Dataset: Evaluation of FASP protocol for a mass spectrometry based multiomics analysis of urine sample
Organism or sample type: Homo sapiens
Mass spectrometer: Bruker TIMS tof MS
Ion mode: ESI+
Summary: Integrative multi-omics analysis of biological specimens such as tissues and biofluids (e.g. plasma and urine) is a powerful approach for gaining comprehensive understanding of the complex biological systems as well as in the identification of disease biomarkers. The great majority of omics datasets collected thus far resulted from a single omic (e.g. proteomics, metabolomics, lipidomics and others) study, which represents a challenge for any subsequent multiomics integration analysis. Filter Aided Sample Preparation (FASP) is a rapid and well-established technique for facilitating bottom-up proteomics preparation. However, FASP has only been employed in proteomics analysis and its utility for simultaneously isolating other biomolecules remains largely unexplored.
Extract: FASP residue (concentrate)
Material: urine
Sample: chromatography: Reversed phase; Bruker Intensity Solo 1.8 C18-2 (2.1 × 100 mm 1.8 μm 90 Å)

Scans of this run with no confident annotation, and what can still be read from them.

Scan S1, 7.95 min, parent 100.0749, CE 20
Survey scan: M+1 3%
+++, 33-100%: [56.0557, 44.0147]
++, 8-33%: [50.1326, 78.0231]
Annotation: The ion is C5H10NO+. This scan alone may not settle the call. Some main peaks are unassigned, so the spectrum may be mixed.

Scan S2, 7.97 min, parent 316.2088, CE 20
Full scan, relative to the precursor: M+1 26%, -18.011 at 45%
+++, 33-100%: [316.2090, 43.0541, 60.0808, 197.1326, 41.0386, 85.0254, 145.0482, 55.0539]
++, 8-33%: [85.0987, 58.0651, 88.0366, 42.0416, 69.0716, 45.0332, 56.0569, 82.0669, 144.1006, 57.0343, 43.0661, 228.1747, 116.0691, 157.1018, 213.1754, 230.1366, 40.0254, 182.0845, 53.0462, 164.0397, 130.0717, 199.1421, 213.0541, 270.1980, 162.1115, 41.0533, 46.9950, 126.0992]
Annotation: Tentative composition C16H30NO5+.

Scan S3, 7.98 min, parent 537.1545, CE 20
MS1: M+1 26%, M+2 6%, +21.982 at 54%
+++, 33-100%: [205.0844 [C12H13O3+]]
++, 8-33%: [219.0999 [C13H15O3+], 175.0740 [C11H11O2+], 157.0645 [C11H9O+], 187.0744 [C12H11O2+], 206.0876, 220.1019]
+, 0-8%: [131.0845 [C10H11+], 189.0894 [C12H13O2+], 201.0888 [C13H13O2+], 169.0619, 128.0611, 147.0791 [C10H11O+], 141.0683 [C11H9+], 207.0972, 137.0571, 161.0590]
Annotation: Tentative composition C25H29O13+. (p = 0.67)

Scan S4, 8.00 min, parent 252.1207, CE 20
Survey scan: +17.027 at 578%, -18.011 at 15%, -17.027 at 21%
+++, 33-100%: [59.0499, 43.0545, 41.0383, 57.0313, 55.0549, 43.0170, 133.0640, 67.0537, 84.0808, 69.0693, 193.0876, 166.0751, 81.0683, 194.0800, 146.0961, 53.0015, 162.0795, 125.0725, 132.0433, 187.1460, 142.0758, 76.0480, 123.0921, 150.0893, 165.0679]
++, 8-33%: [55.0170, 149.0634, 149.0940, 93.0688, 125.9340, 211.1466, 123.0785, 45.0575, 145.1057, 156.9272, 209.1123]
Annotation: Tentative composition C13H18NO4+.

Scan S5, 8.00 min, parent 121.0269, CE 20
+++, 33-100%: [65.0378 [C5H5+ loss of C2O2]]
++, 8-33%: [51.0221 [C4H3+ loss of C3H2O2], 41.0386, 53.0380]
+, 0-8%: [55.0215, 53.0055, 103.0532, 54.0051, 91.0552]
Annotation: C7H5O2+; most likely C7H4O2 as [M+H]+. No structure assigned. (p = 0.73).
Structure candidates, most likely first: cyclopenta[b]furan-4-one, O=C1C=Cc2occc21 as [M+H]+, p=0.22; 4-Hydroxybenzoic acid, O=C(O)c1ccc(O)cc1 as [M+H-H2O]+, p=0.08; O=C1C=Cc2cocc21 as [M+H]+ (in silico), p=0.05; bicyclo[4.1.0]hepta-1(6),3-diene-2,5-dione, O=C1C=CC(=O)C2=C1C2 as [M+H]+, p=0.04; 8-oxabicyclo[3.2.1]octa-1(7),3,5-trien-2-one, O=c1ccc2ccc1o2 as [M+H]+, p=0.04; something else, p=0.57

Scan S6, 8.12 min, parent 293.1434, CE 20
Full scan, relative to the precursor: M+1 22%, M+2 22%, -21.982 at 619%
+++, 33-100%: [41.0389 [C3H5+], 189.0869 [C10H14NaO2+], 43.0179 [C2H3O+], 115.0559, 45.0342, 57.0326 [C3H5O+], 293.1466 [precursor], 55.0546 [C4H7+], 277.1118, 43.0537 [C3H7+], 154.0763 [C12H10+•], 58.0648 [C3H8N+], 115.0670, 203.0691, 42.0326 [C2H4N+], 44.0494 [C2H6N+], 116.0548, 177.0341, 69.0690 [C5H9+], 81.0335 [C5H5O+], 153.0674, 132.0559 [C9H8O+•], 201.0884, 46.0710, 123.0436 [C7H7O2+], 161.0586 [C10H9O2+], 129.0678, 275.1287, 215.1443, 153.0522]
++, 8-33%: [177.0903 [C11H13O2+], 128.0623, 131.0677, 152.1060 [C9H14NO+], 158.0839, 180.0793]
Annotation: Tentative composition C13H22N2NaO4+. This ion alone may not settle the call. (p = 0.67)

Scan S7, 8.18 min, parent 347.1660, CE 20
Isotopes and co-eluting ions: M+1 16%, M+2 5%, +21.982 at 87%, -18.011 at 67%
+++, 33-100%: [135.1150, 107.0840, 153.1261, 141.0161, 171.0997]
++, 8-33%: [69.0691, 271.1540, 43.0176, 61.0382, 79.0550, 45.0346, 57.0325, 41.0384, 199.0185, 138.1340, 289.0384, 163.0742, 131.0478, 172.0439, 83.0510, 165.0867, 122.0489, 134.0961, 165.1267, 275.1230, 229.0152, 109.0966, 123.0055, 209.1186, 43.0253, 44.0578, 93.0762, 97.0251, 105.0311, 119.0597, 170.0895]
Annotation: Fragments with one fitting formula: 165.1267 C11H17O+, 153.1261 C10H17O+, 131.0478 C9H7O+, 119.0597 C7H7N2+, 69.0691 C5H9+, 43.0176 C2H3O+, 41.0384 C3H5+.

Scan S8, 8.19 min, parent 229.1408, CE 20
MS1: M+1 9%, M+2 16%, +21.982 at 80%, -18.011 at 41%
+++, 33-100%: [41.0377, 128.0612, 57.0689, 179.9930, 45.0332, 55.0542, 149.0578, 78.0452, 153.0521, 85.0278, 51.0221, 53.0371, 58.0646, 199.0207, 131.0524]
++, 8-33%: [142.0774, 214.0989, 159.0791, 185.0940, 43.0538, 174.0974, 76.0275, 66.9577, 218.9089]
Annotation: Fragments with one fitting formula: 85.0278 C4H5O2+, 58.0646 C3H8N+, 51.0221 C4H3+, 45.0332 C2H5O+, 43.0538 C3H7+.

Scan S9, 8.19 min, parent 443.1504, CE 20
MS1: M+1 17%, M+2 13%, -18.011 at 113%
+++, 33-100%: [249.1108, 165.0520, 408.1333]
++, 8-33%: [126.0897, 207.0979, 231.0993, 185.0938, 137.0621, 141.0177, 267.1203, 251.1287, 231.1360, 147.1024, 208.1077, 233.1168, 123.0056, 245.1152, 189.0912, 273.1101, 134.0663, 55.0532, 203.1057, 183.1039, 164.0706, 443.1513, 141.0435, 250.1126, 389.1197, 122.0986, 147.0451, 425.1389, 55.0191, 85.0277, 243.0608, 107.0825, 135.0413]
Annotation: Neutral losses: 3 H2O to 389.1197, C6H8O6 to 267.1203. Fragments with one fitting formula: 141.0435 C9H5N2+, 141.0177 C6H5O4+, 85.0277 C4H5O2+.

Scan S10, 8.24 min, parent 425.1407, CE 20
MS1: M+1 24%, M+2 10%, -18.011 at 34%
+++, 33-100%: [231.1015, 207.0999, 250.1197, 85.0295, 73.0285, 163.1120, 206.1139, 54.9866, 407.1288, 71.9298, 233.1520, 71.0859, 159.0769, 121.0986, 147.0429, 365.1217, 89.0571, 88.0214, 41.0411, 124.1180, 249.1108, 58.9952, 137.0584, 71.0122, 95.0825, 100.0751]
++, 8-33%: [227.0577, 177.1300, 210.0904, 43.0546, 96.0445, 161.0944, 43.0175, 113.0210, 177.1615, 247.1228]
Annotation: Neutral losses: C2H4O2 to 365.1217, C6H8O6 to 249.1108. Fragments with one fitting formula: 161.0944 C11H13O+, 100.0751 C5H10NO+, 71.0122 C3H3O2+, 43.0175 C2H3O+.

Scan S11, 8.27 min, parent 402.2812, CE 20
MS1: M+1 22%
+++, 33-100%: [402.2815 [precursor]]
++, 8-33%: [43.0538 [C3H7+], 60.0808 [C3H10N+], 162.1106 [C7H16NO3+], 55.0538 [C4H7+], 85.0277 [C4H5O2+], 43.0180 [C2H3O+], 57.0327 [C3H5O+]]
+, 0-8%: [344.1151, 45.0324 [C2H5O+], 53.0378 [C4H5+], 195.1702, 84.0869, 223.1688, 55.0164, 149.0939, 177.1618 [C13H21+], 229.0822, 91.0524, 93.0718, 105.0675, 192.1089, 45.0563, 107.0840 [C8H11+], 79.0536 [C6H7+], 181.0300, 209.1162 [C12H17O3+], 71.0850 [C5H11+], 99.0781, 123.0925, 225.1082, 81.0688 [C6H9+], 205.1549, 139.1107 [C9H15O+], 159.1133, 258.1795]
Annotation: Tentative composition C21H40NO6+. (p = 0.70)

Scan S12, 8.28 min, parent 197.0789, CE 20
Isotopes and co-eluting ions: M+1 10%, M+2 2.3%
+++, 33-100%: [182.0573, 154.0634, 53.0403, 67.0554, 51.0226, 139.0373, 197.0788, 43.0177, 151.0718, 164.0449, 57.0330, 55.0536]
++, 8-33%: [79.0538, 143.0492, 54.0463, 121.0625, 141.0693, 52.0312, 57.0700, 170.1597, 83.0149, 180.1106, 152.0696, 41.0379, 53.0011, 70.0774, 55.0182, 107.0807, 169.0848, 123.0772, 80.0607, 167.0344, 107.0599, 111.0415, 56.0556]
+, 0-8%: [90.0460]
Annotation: Tentative composition C10H13O4+.

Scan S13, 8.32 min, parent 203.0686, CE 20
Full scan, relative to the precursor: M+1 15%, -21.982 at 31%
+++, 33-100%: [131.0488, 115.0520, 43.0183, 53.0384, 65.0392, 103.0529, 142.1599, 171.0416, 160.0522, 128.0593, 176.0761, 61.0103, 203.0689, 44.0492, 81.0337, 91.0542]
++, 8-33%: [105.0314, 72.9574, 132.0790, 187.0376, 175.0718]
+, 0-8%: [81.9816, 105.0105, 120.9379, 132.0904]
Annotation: The ion is C12H11O3+. This scan alone may not settle the call.

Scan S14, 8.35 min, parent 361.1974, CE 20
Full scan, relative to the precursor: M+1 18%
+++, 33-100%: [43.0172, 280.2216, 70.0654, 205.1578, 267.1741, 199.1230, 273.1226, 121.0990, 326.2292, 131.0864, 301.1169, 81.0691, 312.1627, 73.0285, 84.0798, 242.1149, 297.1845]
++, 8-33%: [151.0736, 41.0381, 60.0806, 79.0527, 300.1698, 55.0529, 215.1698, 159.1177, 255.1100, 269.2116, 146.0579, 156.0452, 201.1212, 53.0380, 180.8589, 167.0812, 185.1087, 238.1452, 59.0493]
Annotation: Fragments with one fitting formula: 84.0798 C5H10N+, 81.0691 C6H9+, 60.0806 C3H10N+, 53.0380 C4H5+, 43.0172 C2H3O+, 41.0381 C3H5+. Commonly read as 84.0798 (lysine or pipecolate immonium), though other structures fit.

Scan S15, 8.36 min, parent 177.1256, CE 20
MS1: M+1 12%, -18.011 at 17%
+++, 33-100%: [45.0328 [C2H5O+], 53.0380 [C4H5+], 79.0513, 55.0195, 55.0539 [C4H7+], 69.0323 [C4H5O+], 53.0519, 51.0222 [C4H3+], 103.9117, 135.0399, 65.0385 [C5H5+]]
++, 8-33%: [63.0253]
Annotation: Tentative composition C12H17O+. (p = 0.83).
Structure candidates for C12H16O [M+H]+, most likely first: 3,7-dimethyldeca-2,4,6,8-tetraenal, CC=CC(C)=CC=CC(C)=CC=O, p=0.11; something else, p=0.89

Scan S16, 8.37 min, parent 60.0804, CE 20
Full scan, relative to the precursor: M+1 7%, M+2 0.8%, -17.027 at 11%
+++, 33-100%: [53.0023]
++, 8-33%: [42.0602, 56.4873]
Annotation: Tentative composition C3H10N+. May be an in-source fragment. Some main peaks are unassigned, so the spectrum may be mixed.
